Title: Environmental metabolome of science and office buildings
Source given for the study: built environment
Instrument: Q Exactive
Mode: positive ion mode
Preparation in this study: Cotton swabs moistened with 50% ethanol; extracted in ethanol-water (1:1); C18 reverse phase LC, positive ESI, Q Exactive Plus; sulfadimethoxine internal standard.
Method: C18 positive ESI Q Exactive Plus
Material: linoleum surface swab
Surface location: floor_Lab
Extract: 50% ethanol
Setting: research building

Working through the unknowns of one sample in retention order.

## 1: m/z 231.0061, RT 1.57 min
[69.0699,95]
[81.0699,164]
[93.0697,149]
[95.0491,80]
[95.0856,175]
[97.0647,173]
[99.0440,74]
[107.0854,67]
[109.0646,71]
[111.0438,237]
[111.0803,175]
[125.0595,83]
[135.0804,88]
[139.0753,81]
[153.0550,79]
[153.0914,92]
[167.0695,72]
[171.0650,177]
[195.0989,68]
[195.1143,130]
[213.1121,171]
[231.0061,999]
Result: Small ions: 111.0438 C6H7O2+, 99.0440 C5H7O2+, 95.0491 C6H7O+.

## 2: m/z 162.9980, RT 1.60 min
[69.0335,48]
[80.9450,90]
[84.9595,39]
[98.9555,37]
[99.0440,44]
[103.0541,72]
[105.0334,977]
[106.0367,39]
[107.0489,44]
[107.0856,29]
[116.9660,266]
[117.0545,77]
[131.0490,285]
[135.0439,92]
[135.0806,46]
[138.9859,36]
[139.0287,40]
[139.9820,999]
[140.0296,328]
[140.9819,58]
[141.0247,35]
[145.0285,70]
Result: Likely inorganic or metal-containing ion. A better scan would help confirm this.

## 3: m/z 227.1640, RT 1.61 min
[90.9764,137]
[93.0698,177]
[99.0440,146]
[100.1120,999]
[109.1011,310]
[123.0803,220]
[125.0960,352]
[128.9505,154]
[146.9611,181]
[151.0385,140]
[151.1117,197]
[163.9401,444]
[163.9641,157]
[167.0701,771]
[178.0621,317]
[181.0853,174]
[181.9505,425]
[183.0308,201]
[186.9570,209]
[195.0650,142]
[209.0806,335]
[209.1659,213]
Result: Tentative composition C13H23O3+. A better scan would help confirm this. Much of the strong signal is not assigned to this ion.
